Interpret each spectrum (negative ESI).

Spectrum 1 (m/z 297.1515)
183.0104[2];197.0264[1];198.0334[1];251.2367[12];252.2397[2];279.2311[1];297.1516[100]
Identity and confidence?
Ion C16H25O3S-, likely [M-H]- of C16H26O3S; structure open. Observed at 13.2 min. Collision energy 30.

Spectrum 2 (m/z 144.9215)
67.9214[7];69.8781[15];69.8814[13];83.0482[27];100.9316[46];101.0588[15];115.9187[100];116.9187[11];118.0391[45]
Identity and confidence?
Reads as inorganic or metal-containing ion. This scan alone may not settle the call. Observed at 13.3 min. Collision energy 30.

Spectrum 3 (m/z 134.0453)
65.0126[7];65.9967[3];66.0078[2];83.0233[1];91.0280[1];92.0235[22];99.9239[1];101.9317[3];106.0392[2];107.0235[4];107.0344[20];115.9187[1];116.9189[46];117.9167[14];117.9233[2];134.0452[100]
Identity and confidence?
Neutral losses: HCN to 107.0344. No formula scored well. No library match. Observed at 13.3 min. Collision energy 30.

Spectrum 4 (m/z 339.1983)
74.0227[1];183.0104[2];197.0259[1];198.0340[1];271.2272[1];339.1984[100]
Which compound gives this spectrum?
Ion C19H31O3S-, likely [M-H]- of C19H32O3S; structure open. Class: Benzene and substituted derivatives. Observed at 13.2 min. Collision energy 30.
Annotated peaks: 339.1984 = C19H31O3S- (precursor) | 198.0340 = C9H10O3S-• | 197.0259 = C9H9O3S- | 183.0104 = C8H7O3S-
Possible structures for C19H32O3S [M-H]- (probability): 4-tridecylbenzenesulfonic acid, CCCCCCCCCCCCCc1ccc(S(=O)(=O)O)cc1, p=0.42 | 3-tridecylbenzenesulfonic acid, CCCCCCCCCCCCCc1cccc(S(=O)(=O)O)c1, p=0.04 | 4-tridecan-3-ylbenzenesulfonic acid, CCCCCCCCCCC(CC)c1ccc(S(=O)(=O)O)cc1, p=0.03 | not listed, p=0.51

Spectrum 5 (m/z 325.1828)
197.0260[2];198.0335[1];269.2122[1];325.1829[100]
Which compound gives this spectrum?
Ion C18H29O3S-, likely [M-H]- of C18H30O3S; structure open. Class: Benzene and substituted derivatives. Observed at 13.2 min. Collision energy 30.
Annotated peaks: 325.1829 = C18H29O3S- (precursor) | 198.0335 = C9H10O3S-• | 197.0260 = C9H9O3S-
Possible structures for C18H30O3S [M-H]- (probability): 2-dodecylbenzenesulfonic acid, CCCCCCCCCCCCc1ccccc1S(=O)(=O)O, p=0.30 | 4-dodecan-3-ylbenzenesulfonic acid, CCCCCCCCCC(CC)c1ccc(S(=O)(=O)O)cc1, p=0.07 | Dodecylbenzenesulfonic acid, CCCCCCCCCCCCc1ccc(S(=O)(=O)O)cc1, p=0.04 | not listed, p=0.59

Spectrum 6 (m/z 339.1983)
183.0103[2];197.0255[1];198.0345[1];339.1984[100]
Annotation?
Tentatively 4-tridecan-3-ylbenzenesulfonic acid, CCCCCCCCCCC(CC)c1ccc(S(=O)(=O)O)cc1 or a related isomer (C19H32O3S, [M-H]-). Class: Benzene and substituted derivatives. Observed at 13.3 min. Collision energy 30.
Annotated peaks: 339.1984 = C19H31O3S- (precursor) | 198.0345 = C9H10O3S-• | 197.0255 = C9H9O3S- | 183.0103 = C8H7O3S-
Possible structures for C19H32O3S [M-H]- (probability): 4-tridecylbenzenesulfonic acid, CCCCCCCCCCCCCc1ccc(S(=O)(=O)O)cc1, p=0.12 | 4-tridecan-3-ylbenzenesulfonic acid, CCCCCCCCCCC(CC)c1ccc(S(=O)(=O)O)cc1, p=0.06 | 4-(6-methyldodecan-3-yl)benzenesulfonic acid, CCCCCCC(C)CCC(CC)c1ccc(S(=O)(=O)O)cc1, p=0.03 | 4-(5-methyldodecan-6-yl)benzenesulfonic acid, CCCCCCC(c1ccc(S(=O)(=O)O)cc1)C(C)CCCC, p=0.03 | not listed, p=0.76

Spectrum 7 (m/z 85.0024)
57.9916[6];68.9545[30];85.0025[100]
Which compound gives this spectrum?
Reads as inorganic or metal-containing ion. This scan alone may not settle the call. The spectrum may be mixed. Observed at 13.1 min. Collision energy 30.

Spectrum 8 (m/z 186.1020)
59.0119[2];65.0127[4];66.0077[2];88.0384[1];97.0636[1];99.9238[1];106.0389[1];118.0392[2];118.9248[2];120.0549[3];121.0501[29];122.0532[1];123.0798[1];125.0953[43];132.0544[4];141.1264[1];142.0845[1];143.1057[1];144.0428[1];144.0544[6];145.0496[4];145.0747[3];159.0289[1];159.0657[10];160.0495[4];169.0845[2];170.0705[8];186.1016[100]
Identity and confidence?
Neutral losses: C3H6 to 144.0544. No formula scored well. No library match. Observed at 13.1 min. Collision energy 30.

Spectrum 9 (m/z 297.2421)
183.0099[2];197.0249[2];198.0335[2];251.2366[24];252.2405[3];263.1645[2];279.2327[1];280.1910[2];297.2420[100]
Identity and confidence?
The ion is C18H33O3-. This scan alone may not settle the call. The spectrum may be mixed. Observed at 13.3 min. Collision energy 30.
Annotated peaks: 297.2420 = C18H33O3- (precursor) | 251.2366 = C17H31O-

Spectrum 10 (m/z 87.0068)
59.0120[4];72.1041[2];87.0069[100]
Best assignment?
Reads as inorganic or metal-containing ion. This scan alone may not settle the call. Observed at 13.3 min. Collision energy 30.

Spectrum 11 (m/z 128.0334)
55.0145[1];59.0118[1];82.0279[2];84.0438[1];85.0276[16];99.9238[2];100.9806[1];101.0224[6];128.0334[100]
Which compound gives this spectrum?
Neutral losses: HCN to 101.0224, HNCO to 85.0276, CH2O2 to 82.0279. No formula scored well. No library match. Observed at 13.2 min. Collision energy 30.

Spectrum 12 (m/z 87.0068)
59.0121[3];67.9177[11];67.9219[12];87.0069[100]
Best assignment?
Reads as inorganic or metal-containing ion. Observed at 13.2 min. Collision energy 30.

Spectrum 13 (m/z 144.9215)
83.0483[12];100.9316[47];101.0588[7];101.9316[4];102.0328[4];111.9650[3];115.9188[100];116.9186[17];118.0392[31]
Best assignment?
Reads as inorganic or metal-containing ion. Observed at 13.2 min. Collision energy 30.

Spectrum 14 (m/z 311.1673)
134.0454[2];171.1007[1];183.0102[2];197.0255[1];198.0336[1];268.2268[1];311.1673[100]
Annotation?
Tentatively 4-undecan-3-ylbenzenesulfonic acid, CCCCCCCCC(CC)c1ccc(S(=O)(=O)O)cc1 or a related isomer (C17H28O3S, [M-H]-). Class: Benzene and substituted derivatives. Observed at 13.3 min. Collision energy 30.
Annotated peaks: 311.1673 = C17H27O3S- (precursor) | 198.0336 = C9H10O3S-• | 197.0255 = C9H9O3S- | 183.0102 = C8H7O3S- | 171.1007 = C9H15O3-
Possible structures for C17H28O3S [M-H]- (probability): 4-undecan-3-ylbenzenesulfonic acid, CCCCCCCCC(CC)c1ccc(S(=O)(=O)O)cc1, p=0.24 | not listed, p=0.76

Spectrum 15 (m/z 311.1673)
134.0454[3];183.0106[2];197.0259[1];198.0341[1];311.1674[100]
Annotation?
The ion is C17H27O3S-. Class: Benzene and substituted derivatives. Observed at 13.2 min. Collision energy 30.
Annotated peaks: 311.1674 = C17H27O3S- (precursor) | 198.0341 = C9H10O3S-• | 197.0259 = C9H9O3S- | 183.0106 = C8H7O3S-

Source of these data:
Species: Homo sapiens
Genotype: wild type (negative control shRNA)
Treatment: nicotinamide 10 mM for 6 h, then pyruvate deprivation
Strain: RKO
Time: 72 h pyruvate deprivation
Material: colorectal cancer cells
Method: negative mode, HSS T3 reversed phase
Title: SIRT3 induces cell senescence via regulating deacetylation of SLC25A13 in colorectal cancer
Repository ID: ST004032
